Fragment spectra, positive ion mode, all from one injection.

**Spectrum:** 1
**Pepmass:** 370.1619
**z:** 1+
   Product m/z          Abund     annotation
      370.1611            999    precursor
      330.0424            106
      326.1358             87 C17H21NNaO4+
      147.0649             56     C6H11O4+
      210.0373             46   C7H9NNaO5+
       86.0962             44      C5H12N+
      129.0544             43      C6H9O3+
      144.1014             35    C7H14NO2+
      299.1829             32
      353.1009             32
      194.0572             31   C11H9NNaO+
      101.0595             30      C5H9O2+
      211.1076             29
      321.0748             27
      111.0439             27      C6H7O2+
      325.1054             23
      315.0192             22
      123.1167             21       C9H15+
      337.1578             18
      137.0598             18      C8H9O2+
       71.0855             18       C5H11+
      128.1068             17     C7H14NO+
$$$$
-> C19H25NNaO5+; most likely C19H25NO5 as [M+Na]+. No structure assigned. A better scan would help confirm this. Elutes at 225 s.

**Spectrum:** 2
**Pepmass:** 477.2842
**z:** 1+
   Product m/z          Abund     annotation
      441.2625            999    C27H37O5+
      120.0573            979      C8H8O+•
      477.2846            792    precursor
      423.2522            538    C27H35O4+
      459.2733            520    C27H39O6+
       85.0647            383       C5H9O+
      113.0595            335      C6H9O2+
      405.2413            330    C27H33O3+
      311.2000            244    C21H27O2+
      442.2661            175
      123.1166            135       C9H15+
      335.2001            133
      293.1893            130
      309.1843            121
      123.0802            119      C8H11O+
      327.1950            117    C21H27O3+
      329.2117            116    C21H29O3+
       67.0542            115        C5H7+
      299.1638            113    C19H23O3+
      109.0647            104       C7H9O+
      281.1533            103
      387.2306            103    C27H31O2+
$$$$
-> C27H41O7+; most likely C27H40O7 as [M+H]+. No structure assigned. Elutes at 231 s.

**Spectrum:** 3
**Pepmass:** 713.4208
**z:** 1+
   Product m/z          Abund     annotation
      216.1228            999   C10H18NO4+
      298.2008            318   C16H28NO4+
      123.1166            314       C9H15+
       84.0807            276      C5H10N+
      713.4196            255    precursor
      159.0649            180     C7H11O4+
      499.3010            114  C25H43N2O8+
      285.1803             91  C14H25N2O4+
      166.1588             83     C11H20N+
       81.0698             82        C6H9+
      115.0388             71      C5H7O3+
      202.1071             67    C9H16NO4+
      102.0912             59     C5H12NO+
      242.1381             58   C12H20NO4+
      217.1262             48
      391.1728             31
$$$$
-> Ion formula probably C36H61N2O12+. Elutes at 217 s.

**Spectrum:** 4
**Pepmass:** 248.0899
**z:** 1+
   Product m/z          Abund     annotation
      248.0902            999    precursor
      207.0649            604    C11H11O4+
      208.0940            343
      197.0442            161
      124.0731            139   C5H11NNaO+
      206.0810            127   C11H12NO3+
      161.0594            123     C10H9O2+
      106.0861            116    C4H12NO2+
      151.0386             60      C8H7O3+
      107.0101             57    C4H4NaO2+
      189.0542             45     C11H9O3+
      231.0641             45
      130.0649             41       C9H8N+
      123.0439             40      C7H7O2+
       95.0490             37       C6H7O+
      191.0699             36    C11H11O3+
      230.0794             36 C11H13NNaO3+
       81.0698             34        C6H9+
      123.1166             33       C9H15+
      208.0689             32
      203.0686             31  C10H12NaO3+
      116.1068             30
$$$$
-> Ion formula probably C11H15NNaO4+. A better scan would help confirm this. Elutes at 174 s.
Chance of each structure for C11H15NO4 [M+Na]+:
- Etilevodopa, CCOC(=O)C(N)Cc1ccc(O)c(O)c1, p=16%
- something else, p=84%

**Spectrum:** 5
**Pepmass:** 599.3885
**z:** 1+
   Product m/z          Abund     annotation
      216.1227            999   C10H18NO4+
      184.1694            879    C11H22NO+
      599.3892            645    precursor
       84.0807            560      C5H10N+
      298.2008            531   C16H28NO4+
      123.1165            380       C9H15+
      102.0912            208     C5H12NO+
      159.0648            202     C7H11O4+
      202.1072            181    C9H16NO4+
      166.1590            150     C11H20N+
      285.1808            138  C14H25N2O4+
      385.2683            119  C20H37N2O5+
       81.0696            103        C6H9+
      227.1381             96  C11H19N2O3+
      499.2993             90  C25H43N2O8+
      242.1387             83   C12H20NO4+
      115.0386             73      C5H7O3+
      245.1489             72  C11H21N2O4+
      128.1070             71     C7H14NO+
      302.1967             65   C15H28NO5+
      217.1259             58
      185.1727             49
$$$$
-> Ion formula probably C31H55N2O9+. Elutes at 156 s.

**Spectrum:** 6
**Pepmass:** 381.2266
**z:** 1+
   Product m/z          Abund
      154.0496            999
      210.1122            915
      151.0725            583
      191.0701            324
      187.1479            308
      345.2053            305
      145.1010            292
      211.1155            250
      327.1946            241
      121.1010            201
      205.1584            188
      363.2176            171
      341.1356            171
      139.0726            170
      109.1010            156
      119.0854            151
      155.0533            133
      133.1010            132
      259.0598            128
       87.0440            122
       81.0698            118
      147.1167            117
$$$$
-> C21H33O6+; most likely C21H32O6 as [M+H]+. No structure assigned. Elutes at 221 s.

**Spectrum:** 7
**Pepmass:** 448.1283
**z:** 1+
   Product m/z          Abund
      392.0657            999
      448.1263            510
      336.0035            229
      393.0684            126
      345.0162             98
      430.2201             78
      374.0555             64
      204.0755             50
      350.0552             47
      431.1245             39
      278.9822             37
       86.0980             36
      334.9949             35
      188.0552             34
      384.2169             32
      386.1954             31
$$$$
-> Likely metal adduct ion. Elutes at 247 s.

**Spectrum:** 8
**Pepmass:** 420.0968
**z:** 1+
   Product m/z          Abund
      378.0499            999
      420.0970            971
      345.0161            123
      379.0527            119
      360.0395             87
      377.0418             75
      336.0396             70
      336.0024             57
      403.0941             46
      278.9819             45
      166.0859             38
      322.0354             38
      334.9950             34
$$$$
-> Likely iron adduct ion: FeC18H24N2O6+. Elutes at 195 s.

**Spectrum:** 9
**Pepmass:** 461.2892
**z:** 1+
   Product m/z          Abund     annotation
      425.2676            999    C27H37O4+
      420.0971            580
      461.2888            566    precursor
      378.0501            466
      443.2778            408    C27H39O5+
      407.2567            383    C27H35O3+
      426.2714            180
      329.2103            146    C21H29O3+
      311.1999            139    C21H27O2+
       85.0647            130       C5H9O+
      389.2467            105    C27H33O2+
      123.0802            103      C8H11O+
      113.0595             92      C6H9O2+
      421.0984             78
      408.2613             77
      283.1697             77    C19H23O2+
      337.2159             75
      444.2834             69
      379.0520             67
      227.1426             62     C16H19O+
      173.0960             61     C12H13O+
      424.2561             59
$$$$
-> C27H41O6+; most likely C27H40O6 as [M+H]+. No structure assigned. Elutes at 227 s.

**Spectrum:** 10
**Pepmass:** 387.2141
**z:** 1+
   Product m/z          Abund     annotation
      387.2135            999    precursor
      247.1665            371  C14H24NaO2+
      259.1324            146    C16H19O3+
      369.2035             79  C21H30NaO4+
      241.1216             78
      139.0728             52   C6H12NaO2+
      163.0363             52    C7H8NaO3+
      229.1557             50   C14H22NaO+
      151.0385             42      C8H7O3+
      248.1701             34
       93.0698             34        C7H9+
       95.0854             26       C7H11+
      328.0615             24
       81.0697             23        C6H9+
      213.1270             23     C15H17O+
      214.1071             19
      217.1556             18   C13H22NaO+
      366.1507             18
       86.0962             17
      260.1365             16
      111.0803             16      C7H11O+
      303.0317             16
$$$$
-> C21H32NaO5+; most likely C21H32O5 as [M+Na]+. No structure assigned. Class: Prenol lipids. Elutes at 253 s.

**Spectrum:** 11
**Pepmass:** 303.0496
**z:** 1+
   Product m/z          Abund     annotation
      231.0648            999    C13H11O4+
      303.0494            787    precursor
      271.0596            363
      163.1114            334
      257.0441            328     C14H9O5+
      285.1484            214
      123.0438            175      C7H7O2+
      113.0595            173
      161.0958            164
      267.1373            144
      275.0546            133    C14H11O6+
      145.1010            116
      257.1534            101
      175.1115             82
      239.1426             80
      232.0682             79
      203.0698             75    C12H11O3+
      259.0604             73    C14H11O5+
      243.0648             69
      225.1270             61
       95.0490             58
      141.0544             54
$$$$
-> Ion formula C15H11O7+; adduct and structure open. A better scan would help confirm this. Elutes at 232 s.

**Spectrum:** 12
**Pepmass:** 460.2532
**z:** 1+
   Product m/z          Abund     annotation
      159.0648            999     C7H11O4+
      360.1643            957   C16H26NO8+
      460.2530            874    precursor
      320.1331            287   C13H22NO8+
       99.0438            133      C5H7O2+
      361.1678            102
       84.0806             93      C5H10N+
      246.1331             91   C11H20NO5+
      123.1166             84       C9H15+
       85.0646             69       C5H9O+
      145.0492             58      C6H9O4+
      139.0724             58
      102.0911             54     C5H12NO+
      144.0652             53    C6H10NO3+
      216.1227             49   C10H18NO4+
      160.0682             45
      184.1691             40    C11H22NO+
       81.0697             35
      158.0809             33
$$$$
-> C22H38NO9+; most likely C22H37NO9 as [M+H]+. No structure assigned. Elutes at 189 s.
Chance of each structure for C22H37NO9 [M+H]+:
- COC(=O)CCC(=O)OCCOC(=O)CCC(=O)OCCN1C(C)(C)CC(O)CC1(C)C (in silico), p=18%
- something else, p=82%

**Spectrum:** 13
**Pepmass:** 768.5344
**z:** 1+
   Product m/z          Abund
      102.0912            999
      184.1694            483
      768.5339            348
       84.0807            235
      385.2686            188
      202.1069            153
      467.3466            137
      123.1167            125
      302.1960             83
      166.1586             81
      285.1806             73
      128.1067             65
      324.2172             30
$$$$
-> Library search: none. Formula: undetermined. Fragments with one fitting formula: 166.1586 C11H20N+, 128.1067 C7H14NO+, 123.1167 C9H15+, 102.0912 C5H12NO+, 84.0807 C5H10N+. Commonly read as 84.0807 (lysine or pipecolate immonium), though other structures fit. Elutes at 167 s.

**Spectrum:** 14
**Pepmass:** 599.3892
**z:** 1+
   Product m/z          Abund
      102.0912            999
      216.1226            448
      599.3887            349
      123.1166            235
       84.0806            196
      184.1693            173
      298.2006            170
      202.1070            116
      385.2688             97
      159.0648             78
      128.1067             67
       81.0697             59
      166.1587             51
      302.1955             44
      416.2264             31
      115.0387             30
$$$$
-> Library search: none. Formula candidates: C31H55N2O9+ (score 0.66, explains 95%). If C31H55N2O9+: main product ions: 385.2688 C20H37N2O5+, 302.1955 C15H28NO5+, 298.2006 C16H28NO4+, 216.1226 C10H18NO4+, 202.1070 C9H16NO4+, 184.1693 C11H22NO+, 166.1587 C11H20N+, 159.0648 C7H11O4+, 128.1067 C7H14NO+, 123.1166 C9H15+, 102.0912 C5H12NO+, 84.0806 C5H10N+, 81.0697 C6H9+. Elutes at 177 s.

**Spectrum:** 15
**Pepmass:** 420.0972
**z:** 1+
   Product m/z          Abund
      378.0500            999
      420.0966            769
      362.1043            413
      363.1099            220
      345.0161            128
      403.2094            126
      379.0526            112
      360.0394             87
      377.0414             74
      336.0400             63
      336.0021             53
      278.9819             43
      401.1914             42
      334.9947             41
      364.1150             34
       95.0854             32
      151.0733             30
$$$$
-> Likely iron adduct ion: FeC18H24N2O6+. Elutes at 218 s.

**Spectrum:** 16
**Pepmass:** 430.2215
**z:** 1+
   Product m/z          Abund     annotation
      214.1070            999   C10H16NO4+
      412.2837            793
      430.2217            715    precursor
      212.0915            481   C10H14NO4+
      384.2162            453   C23H30NO4+
      171.1165            334      C13H15+
      170.1173            306    C9H16NO2+
      206.0547            279
      182.1175            256   C10H16NO2+
      223.1478            179      C17H19+
      402.2271            174   C23H32NO5+
      225.1633            166      C17H21+
      159.1165            163      C12H15+
      394.2735            160
      243.1740            145     C17H23O+
      340.1896            131   C21H26NO3+
      161.1322            130      C12H17+
      358.2375            125   C22H32NO3+
      413.2863            116
      326.1747            114   C20H24NO3+
      366.2052            110   C23H28NO3+
      197.1323            110      C15H17+
$$$$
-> C24H32NO6+; most likely C24H31NO6 as [M+H]+. No structure assigned. Elutes at 250 s.

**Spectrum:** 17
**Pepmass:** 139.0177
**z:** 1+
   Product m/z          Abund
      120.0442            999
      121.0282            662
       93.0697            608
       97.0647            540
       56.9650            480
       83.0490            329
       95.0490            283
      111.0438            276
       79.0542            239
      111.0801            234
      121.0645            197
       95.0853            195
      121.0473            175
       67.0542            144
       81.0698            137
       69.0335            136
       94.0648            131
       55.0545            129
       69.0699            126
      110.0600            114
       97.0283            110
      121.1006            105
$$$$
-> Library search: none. Formula: undetermined. Fragments with one fitting formula: 55.0545 C4H7+. Elutes at 167 s.

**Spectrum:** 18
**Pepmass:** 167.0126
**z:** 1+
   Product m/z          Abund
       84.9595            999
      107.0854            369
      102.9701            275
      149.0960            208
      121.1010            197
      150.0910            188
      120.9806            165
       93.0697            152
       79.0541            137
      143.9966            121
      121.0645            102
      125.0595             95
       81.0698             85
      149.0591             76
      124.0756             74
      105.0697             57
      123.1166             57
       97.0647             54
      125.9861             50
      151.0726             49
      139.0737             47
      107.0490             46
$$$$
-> Likely calcium adduct ion: CaC5H7N2O2+. A better scan would help confirm this. Elutes at 164 s.

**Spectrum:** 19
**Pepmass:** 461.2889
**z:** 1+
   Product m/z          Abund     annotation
      425.2678            999    C27H37O4+
      461.2892            628    precursor
      407.2572            423    C27H35O3+
      443.2782            416    C27H39O5+
       85.0647            192       C5H9O+
      426.2712            189
      113.0595            165      C6H9O2+
      311.2002            162    C21H27O2+
      295.2050            143     C21H27O+
      389.2464            124    C27H33O2+
      265.1584            120
      283.1694            103    C19H23O2+
      123.0802            102      C8H11O+
       97.0646             74       C6H9O+
      337.2151             72
      408.2609             72
      444.2822             71
      385.2367             70    C24H33O4+
      313.2158             68    C21H29O2+
      171.1165             60      C13H15+
      251.1752             59
      301.1794             58    C19H25O3+
$$$$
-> C27H41O6+; most likely C27H40O6 as [M+H]+. No structure assigned. Elutes at 251 s.

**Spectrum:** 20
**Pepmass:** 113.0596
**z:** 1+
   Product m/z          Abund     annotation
      113.0595            999    precursor
       69.0335            656       C4H5O+
       96.0806             96
       70.0287             80
       67.0543             72        C5H7+
       68.0495             63
       95.0491             51       C6H7O+
       69.0699             49        C5H9+
       96.0078             48
       79.0541             47
       71.0491             35       C4H7O+
       53.0025             21
       70.0652             20
$$$$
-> [M+H-H2O]+ of C6H10O3; best candidate, uncertain: (Hydroxyethyl)methacrylate, C=C(C)C(=O)OCCO. Elutes at 197 s.
Chance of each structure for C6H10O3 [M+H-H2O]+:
- (Hydroxyethyl)methacrylate, C=C(C)C(=O)OCCO, p=67%
- something else, p=33%

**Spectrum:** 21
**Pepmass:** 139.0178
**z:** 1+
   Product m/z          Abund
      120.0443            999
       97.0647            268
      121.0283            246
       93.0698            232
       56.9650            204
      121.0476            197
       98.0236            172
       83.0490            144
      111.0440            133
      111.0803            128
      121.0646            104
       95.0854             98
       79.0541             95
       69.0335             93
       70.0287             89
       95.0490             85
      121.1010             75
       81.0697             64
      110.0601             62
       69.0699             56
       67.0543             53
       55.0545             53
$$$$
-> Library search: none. Formula: undetermined. Fragments with one fitting formula: 55.0545 C4H7+. Elutes at 192 s.

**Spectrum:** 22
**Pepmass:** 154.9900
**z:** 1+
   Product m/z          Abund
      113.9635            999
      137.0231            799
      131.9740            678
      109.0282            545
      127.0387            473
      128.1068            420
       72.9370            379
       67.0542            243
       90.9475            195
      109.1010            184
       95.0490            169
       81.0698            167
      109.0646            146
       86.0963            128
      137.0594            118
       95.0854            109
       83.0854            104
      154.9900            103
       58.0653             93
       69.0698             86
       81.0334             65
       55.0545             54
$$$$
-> Likely iron adduct ion: FeC4H7N2O+. Elutes at 164 s.

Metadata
Sample origin: Alternaria
Mass spectrometer: Q Exactive
Sample: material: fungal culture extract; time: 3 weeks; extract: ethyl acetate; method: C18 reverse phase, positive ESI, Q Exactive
Study: Chemical and Genetic Fungal Diversity
